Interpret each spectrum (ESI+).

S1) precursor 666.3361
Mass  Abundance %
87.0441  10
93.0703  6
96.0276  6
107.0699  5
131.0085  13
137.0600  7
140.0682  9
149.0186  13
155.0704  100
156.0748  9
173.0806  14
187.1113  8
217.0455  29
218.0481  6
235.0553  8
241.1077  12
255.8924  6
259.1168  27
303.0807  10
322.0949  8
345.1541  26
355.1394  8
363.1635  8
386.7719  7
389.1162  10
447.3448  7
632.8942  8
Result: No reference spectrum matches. No confident formula. Fragments with one fitting formula: 107.0699 C4H11O3+, 93.0703 C7H9+, 87.0441 C4H7O2+. Retention 8.8 min.

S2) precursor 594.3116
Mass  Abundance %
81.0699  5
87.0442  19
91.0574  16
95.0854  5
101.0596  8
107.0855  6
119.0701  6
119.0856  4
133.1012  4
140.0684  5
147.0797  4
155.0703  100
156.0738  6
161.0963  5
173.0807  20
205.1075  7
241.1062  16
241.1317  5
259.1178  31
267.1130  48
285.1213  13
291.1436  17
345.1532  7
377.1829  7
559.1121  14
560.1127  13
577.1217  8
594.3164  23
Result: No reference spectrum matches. No confident formula. Fragments with one fitting formula: 119.0701 C5H11O3+, 107.0855 C8H11+, 87.0442 C4H7O2+. Retention 9.3 min.

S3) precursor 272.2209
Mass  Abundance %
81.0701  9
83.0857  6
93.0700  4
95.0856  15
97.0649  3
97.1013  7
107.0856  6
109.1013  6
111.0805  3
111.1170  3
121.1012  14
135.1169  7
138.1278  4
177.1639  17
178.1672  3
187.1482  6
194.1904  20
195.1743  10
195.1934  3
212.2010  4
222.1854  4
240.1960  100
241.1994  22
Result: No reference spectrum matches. No confident formula. Fragments with one fitting formula: 109.1013 C8H13+, 97.1013 C7H13+, 95.0856 C7H11+, 83.0857 C6H11+, 81.0701 C6H9+. Retention 9.6 min.

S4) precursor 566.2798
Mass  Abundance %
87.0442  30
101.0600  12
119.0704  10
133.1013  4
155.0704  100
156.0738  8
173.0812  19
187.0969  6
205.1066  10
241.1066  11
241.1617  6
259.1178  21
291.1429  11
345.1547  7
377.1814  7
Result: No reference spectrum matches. No confident formula. Fragments with one fitting formula: 119.0704 C5H11O3+, 87.0442 C4H7O2+. Retention 9.3 min.

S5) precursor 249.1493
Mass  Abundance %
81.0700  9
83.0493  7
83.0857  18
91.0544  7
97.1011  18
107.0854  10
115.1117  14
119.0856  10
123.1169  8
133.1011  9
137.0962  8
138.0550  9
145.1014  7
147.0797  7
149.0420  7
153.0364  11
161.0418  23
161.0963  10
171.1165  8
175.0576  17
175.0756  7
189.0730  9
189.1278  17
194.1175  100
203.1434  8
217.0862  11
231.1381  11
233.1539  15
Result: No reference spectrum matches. No confident formula. Fragments with one fitting formula: 145.1014 C11H13+, 133.1011 C10H13+, 123.1169 C9H15+, 119.0856 C9H11+, 107.0854 C8H11+, 97.1011 C7H13+, 91.0544 C7H7+, 83.0857 C6H11+, 81.0700 C6H9+. Retention 8.8 min.

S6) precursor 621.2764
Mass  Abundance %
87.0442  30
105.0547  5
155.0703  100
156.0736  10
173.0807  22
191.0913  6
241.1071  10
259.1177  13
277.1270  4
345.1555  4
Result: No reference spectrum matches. No confident formula. Fragments with one fitting formula: 105.0547 C4H9O3+, 87.0442 C4H7O2+. Retention 8.8 min.

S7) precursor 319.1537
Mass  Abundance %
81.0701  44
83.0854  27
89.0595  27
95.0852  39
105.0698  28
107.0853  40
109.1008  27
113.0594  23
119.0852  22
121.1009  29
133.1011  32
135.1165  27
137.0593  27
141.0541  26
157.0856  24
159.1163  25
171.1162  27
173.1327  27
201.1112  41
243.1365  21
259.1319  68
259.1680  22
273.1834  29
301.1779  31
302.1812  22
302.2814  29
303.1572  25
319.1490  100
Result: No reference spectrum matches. No confident formula. Fragments with one fitting formula: 173.1327 C13H17+, 135.1165 C10H15+, 133.1011 C10H13+, 121.1009 C9H13+, 119.0852 C9H11+, 107.0853 C8H11+, 105.0698 C8H9+, 95.0852 C7H11+, 89.0595 C4H9O2+, 83.0854 C6H11+, 81.0701 C6H9+. Possible markers: 89.0595 (polyethylene glycol unit). Retention 8.8 min.

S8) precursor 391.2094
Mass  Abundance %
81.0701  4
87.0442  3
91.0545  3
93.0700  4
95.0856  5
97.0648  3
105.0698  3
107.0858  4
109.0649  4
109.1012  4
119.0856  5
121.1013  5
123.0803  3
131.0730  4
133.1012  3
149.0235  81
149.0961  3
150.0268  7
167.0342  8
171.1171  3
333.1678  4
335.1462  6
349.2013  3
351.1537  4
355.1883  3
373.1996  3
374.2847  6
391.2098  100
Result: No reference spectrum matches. No confident formula. Fragments with one fitting formula: 121.1013 C9H13+, 119.0856 C9H11+, 109.1012 C8H13+, 107.0858 C8H11+, 95.0856 C7H11+. Retention 9.6 min.

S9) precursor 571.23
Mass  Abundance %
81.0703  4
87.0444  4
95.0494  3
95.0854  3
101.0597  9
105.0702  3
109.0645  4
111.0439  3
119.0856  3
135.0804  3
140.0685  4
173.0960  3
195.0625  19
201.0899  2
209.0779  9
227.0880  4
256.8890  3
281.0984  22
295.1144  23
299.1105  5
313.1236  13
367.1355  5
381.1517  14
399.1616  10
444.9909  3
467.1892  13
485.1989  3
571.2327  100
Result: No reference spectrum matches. No confident formula. Fragments with one fitting formula: 119.0856 C9H11+, 105.0702 C8H9+, 95.0854 C7H11+, 87.0444 C4H7O2+, 81.0703 C6H9+. Retention 8.7 min.

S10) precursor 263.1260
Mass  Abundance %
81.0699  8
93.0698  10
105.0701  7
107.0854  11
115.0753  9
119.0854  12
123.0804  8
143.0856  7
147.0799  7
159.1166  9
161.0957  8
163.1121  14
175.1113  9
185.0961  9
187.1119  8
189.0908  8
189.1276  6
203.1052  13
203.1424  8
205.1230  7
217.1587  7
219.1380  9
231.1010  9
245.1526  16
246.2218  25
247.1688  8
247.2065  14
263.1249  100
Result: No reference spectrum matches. No confident formula. Fragments with one fitting formula: 159.1166 C12H15+, 143.0856 C11H11+, 119.0854 C9H11+, 107.0854 C8H11+, 105.0701 C8H9+, 93.0698 C7H9+, 81.0699 C6H9+. Retention 8.7 min.

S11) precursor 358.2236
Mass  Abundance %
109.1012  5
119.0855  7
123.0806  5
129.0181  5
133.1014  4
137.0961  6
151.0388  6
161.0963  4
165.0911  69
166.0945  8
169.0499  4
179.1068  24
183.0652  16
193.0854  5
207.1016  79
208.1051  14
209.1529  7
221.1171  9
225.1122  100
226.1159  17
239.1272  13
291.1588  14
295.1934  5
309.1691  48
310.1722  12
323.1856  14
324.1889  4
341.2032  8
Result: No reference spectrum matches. No confident formula. Fragments with one fitting formula: 119.0855 C9H11+, 109.1012 C8H13+. Retention 9.3 min.

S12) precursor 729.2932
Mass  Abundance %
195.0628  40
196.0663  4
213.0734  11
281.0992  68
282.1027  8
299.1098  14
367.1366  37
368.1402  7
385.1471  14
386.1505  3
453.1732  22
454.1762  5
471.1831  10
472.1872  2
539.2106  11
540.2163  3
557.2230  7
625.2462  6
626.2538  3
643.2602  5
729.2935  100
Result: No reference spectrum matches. No confident formula. Retention 9.4 min.

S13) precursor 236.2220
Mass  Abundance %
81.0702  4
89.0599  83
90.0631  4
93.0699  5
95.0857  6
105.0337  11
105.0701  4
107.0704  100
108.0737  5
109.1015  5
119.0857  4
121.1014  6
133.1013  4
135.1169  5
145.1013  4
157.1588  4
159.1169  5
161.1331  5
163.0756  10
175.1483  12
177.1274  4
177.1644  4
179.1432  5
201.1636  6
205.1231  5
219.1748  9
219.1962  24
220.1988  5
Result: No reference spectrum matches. No confident formula. Fragments with one fitting formula: 107.0704 C4H11O3+. Retention 9.5 min.

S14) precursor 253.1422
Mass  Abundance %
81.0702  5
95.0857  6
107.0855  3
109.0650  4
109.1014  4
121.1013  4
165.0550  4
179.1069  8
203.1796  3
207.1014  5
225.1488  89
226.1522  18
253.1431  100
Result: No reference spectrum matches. No confident formula. Fragments with one fitting formula: 95.0857 C7H11+, 81.0702 C6H9+. Retention 9.5 min.

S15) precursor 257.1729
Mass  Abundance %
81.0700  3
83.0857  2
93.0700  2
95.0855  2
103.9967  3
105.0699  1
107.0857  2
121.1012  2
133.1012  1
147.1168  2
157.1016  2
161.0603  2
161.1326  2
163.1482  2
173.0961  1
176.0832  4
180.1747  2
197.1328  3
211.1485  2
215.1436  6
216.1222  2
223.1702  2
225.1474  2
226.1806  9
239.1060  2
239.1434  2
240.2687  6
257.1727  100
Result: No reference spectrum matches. No confident formula. Fragments with one fitting formula: 163.1482 C12H19+, 121.1012 C9H13+, 107.0857 C8H11+, 95.0855 C7H11+, 93.0700 C7H9+, 83.0857 C6H11+, 81.0700 C6H9+. Retention 9.5 min.

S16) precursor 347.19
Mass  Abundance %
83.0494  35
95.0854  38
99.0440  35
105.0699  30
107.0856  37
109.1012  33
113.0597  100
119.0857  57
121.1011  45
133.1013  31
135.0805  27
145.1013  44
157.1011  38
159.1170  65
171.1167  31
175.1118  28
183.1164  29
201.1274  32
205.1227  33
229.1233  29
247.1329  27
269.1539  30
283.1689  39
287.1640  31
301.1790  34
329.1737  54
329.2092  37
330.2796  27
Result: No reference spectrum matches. No confident formula. Fragments with one fitting formula: 171.1167 C13H15+, 159.1170 C12H15+, 157.1011 C12H13+, 145.1013 C11H13+, 133.1013 C10H13+, 121.1011 C9H13+, 119.0857 C9H11+, 109.1012 C8H13+, 107.0856 C8H11+, 105.0699 C8H9+, 95.0854 C7H11+. Retention 8.6 min.

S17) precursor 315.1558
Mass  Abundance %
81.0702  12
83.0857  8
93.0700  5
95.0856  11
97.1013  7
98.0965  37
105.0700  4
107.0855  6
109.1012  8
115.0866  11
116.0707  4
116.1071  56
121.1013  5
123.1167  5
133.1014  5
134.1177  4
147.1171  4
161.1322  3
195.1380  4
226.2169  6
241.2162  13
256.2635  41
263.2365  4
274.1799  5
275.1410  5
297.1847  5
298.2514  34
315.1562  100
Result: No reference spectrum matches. No confident formula. Fragments with one fitting formula: 161.1322 C12H17+, 147.1171 C11H15+, 134.1177 C6H16NO2+, 133.1014 C10H13+, 123.1167 C9H15+, 121.1013 C9H13+, 116.0707 C5H10NO2+, 115.0866 C5H11N2O+, 109.1012 C8H13+, 107.0855 C8H11+, 105.0700 C8H9+, 98.0965 C6H12N+, 97.1013 C7H13+, 95.0856 C7H11+, 93.0700 C7H9+, 83.0857 C6H11+, 81.0702 C6H9+. Retention 9.5 min.

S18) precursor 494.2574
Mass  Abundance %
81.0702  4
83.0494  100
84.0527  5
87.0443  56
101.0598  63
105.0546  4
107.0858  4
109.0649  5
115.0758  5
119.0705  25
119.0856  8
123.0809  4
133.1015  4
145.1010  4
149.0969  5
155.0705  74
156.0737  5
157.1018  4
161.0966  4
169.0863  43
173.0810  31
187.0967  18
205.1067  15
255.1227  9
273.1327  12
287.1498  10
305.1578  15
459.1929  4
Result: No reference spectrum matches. No confident formula. Fragments with one fitting formula: 119.0856 C9H11+, 119.0705 C5H11O3+, 87.0443 C4H7O2+. Retention 9.1 min.

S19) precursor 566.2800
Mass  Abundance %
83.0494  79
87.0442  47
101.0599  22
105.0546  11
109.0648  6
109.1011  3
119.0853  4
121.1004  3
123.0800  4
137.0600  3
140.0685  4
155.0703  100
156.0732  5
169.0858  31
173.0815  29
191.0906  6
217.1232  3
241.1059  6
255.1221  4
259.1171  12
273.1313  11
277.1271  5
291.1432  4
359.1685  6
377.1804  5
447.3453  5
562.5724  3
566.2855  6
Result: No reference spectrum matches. No confident formula. Fragments with one fitting formula: 105.0546 C4H9O3+, 87.0442 C4H7O2+. Retention 8.6 min.

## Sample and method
Source given for the study: environmental samples
Instrument: Q Exactive
Preparation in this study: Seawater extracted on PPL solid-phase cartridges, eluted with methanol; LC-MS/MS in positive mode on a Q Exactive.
Method: positive mode
Extract: PPL solid-phase extraction
Material: seawater dissolved organic matter
Project: Marine DOM Hawaii K-Bay Survey
Keywords: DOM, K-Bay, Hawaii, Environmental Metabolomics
